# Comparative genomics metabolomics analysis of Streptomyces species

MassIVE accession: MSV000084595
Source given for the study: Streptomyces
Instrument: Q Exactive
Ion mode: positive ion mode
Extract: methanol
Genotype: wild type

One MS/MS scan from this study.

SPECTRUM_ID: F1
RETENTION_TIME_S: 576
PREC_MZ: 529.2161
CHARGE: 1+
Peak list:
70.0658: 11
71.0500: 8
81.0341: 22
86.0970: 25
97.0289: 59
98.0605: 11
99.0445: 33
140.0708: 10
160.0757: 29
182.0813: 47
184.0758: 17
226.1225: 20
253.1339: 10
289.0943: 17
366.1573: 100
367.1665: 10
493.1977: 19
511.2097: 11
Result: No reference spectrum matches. Formula: undetermined. Fragments with one fitting formula: 160.0757 C10H10NO+, 140.0708 C7H10NO2+, 99.0445 C5H7O2+, 98.0605 C5H8NO+, 97.0289 C5H5O2+, 86.0970 C5H12N+, 81.0341 C5H5O+.
